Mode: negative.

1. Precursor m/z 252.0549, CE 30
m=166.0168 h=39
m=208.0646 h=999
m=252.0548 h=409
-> Ion formula C8H14NO6S-; adduct and structure open. A better scan would help confirm this. Observed at 469 s.

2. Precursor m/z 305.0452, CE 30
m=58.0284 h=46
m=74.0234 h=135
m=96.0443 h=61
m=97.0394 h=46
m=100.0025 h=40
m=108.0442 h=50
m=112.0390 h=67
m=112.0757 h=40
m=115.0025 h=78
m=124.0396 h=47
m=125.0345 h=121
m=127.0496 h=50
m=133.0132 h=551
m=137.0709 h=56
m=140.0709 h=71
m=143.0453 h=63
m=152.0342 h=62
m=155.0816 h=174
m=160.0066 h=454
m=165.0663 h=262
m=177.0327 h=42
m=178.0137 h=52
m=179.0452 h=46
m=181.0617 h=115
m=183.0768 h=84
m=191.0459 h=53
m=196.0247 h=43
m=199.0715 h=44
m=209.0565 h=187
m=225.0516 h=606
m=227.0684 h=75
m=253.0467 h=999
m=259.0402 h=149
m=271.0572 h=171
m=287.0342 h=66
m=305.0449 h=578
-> Fragments with one fitting formula: 115.0025 C4H3O4-, 112.0390 C5H6NO2-, 74.0234 C2H4NO2-. Formula: undetermined. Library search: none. Observed at 463 s.

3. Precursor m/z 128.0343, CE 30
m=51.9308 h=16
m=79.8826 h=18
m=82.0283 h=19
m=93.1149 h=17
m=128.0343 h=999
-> Neutral losses: CH2O2 to 82.0283. Ion formula C5H6NO3-; adduct and structure open. A better scan would help confirm this. Observed at 468 s.

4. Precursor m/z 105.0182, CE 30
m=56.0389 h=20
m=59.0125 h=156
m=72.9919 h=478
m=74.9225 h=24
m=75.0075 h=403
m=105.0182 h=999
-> Neutral losses: CH2O to 75.0075, CH4O to 72.9919, CH2O2 to 59.0125. Fragment formulas: 75.0075 C2H3O3-, 72.9919 C2HO3-, 59.0125 C2H3O2-. Best ion formula, uncertain: C3H5O4-. Observed at 464 s.

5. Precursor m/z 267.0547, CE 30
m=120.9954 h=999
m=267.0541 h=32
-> Neutral losses: C6H10O4 to 120.9954. Best ion formula, uncertain: C9H15O7S-. A better scan would help confirm this. Observed at 467 s.

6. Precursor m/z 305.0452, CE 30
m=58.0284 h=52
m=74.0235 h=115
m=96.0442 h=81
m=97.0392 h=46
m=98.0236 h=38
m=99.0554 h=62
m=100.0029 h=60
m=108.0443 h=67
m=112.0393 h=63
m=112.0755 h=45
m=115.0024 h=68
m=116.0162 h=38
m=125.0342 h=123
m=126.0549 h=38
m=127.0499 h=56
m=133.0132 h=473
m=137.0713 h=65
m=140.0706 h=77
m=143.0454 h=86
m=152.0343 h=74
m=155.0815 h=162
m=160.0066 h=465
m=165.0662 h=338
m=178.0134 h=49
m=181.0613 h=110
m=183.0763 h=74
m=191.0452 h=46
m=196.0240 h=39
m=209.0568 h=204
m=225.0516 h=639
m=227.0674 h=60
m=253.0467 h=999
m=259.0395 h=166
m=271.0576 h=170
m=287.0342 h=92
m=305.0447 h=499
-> Peaks explained: 165.0662 C8H9N2O2-, 160.0066 C5H6NO3S-, 155.0815 C7H11N2O2-, 133.0132 C4H5O5-. Best ion formula, uncertain: C10H13N2O7S-. Observed at 466 s.

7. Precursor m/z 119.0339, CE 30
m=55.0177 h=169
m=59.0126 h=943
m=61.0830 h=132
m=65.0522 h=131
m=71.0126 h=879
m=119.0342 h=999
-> Neutral losses: C2H4O2 to 59.0126, CH2O2 + H2O to 55.0177. Peaks explained: 71.0126 C3H3O2-, 59.0126 C2H3O2-, 55.0177 C3H3O-. Best ion formula, uncertain: C4H7O4-. Observed at 465 s.

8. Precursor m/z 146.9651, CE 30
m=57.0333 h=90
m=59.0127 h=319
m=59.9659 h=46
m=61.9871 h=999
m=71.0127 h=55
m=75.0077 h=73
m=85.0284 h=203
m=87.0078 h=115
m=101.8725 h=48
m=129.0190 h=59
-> Formula: undetermined. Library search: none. The spectrum may be mixed. Observed at 470 s.

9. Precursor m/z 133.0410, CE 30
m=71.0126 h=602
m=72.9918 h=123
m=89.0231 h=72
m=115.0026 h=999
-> Formula: undetermined. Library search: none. The spectrum may be mixed. Observed at 465 s.

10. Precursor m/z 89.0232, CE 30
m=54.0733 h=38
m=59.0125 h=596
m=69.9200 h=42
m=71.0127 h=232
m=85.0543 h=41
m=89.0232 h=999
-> Neutral losses: H2O to 71.0127, CH2O to 59.0125. Fragments: 71.0127 C3H3O2-, 59.0125 C2H3O2-. C3H5O3-; most likely C3H6O3 as [M-H]-. No structure assigned. Observed at 464 s.

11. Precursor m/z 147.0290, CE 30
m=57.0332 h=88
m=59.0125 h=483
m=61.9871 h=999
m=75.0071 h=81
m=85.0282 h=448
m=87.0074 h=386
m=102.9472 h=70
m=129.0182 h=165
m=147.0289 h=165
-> Neutral losses: H2O to 129.0182, C2H4O2 to 87.0074. Main product ions: 129.0182 C5H5O4-, 87.0074 C3H3O3-, 85.0282 C4H5O2-, 75.0071 C2H3O3-, 59.0125 C2H3O2-, 57.0332 C3H5O-. Ion formula C5H7O5-; adduct and structure open. Observed at 467 s.

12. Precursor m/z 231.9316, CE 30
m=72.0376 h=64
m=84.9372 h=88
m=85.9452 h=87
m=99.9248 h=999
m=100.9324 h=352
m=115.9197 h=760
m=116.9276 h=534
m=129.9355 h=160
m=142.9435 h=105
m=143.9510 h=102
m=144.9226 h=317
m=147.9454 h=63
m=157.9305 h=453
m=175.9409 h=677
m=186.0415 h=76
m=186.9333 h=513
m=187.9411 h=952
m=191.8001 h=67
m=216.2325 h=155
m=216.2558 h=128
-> Reads as inorganic or metal-containing ion. Observed at 469 s.

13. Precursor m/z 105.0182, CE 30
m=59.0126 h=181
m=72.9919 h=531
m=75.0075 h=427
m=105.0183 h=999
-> Neutral losses: CH2O to 75.0075, CH4O to 72.9919, CH2O2 to 59.0126. Fragments: 75.0075 C2H3O3-, 72.9919 C2HO3-, 59.0126 C2H3O2-. Best ion formula, uncertain: C3H5O4-. Observed at 468 s.

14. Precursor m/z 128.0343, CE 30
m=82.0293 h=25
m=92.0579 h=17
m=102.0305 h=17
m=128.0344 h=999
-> Ion formula C5H6NO3-; adduct and structure open. A better scan would help confirm this. Observed at 465 s.

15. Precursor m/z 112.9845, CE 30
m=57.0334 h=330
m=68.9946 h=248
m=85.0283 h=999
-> Neutral losses: CO2 to 68.9946. Ion formula C2F3O2-; adduct and structure open. Much of the strong signal is not assigned to this ion. Observed at 466 s.

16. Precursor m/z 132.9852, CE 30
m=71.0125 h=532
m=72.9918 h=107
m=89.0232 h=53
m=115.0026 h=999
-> Formula: undetermined. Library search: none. The spectrum may be mixed. Observed at 469 s.

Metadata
Sample origin: Arabidopsis thaliana
MS platform: Thermo Q Exactive HF hybrid Orbitrap
Method: HILIC amide, negative mode
Material: plant tissue
Project: Arabidopsis Nit1 knockout metabolomics
Accession: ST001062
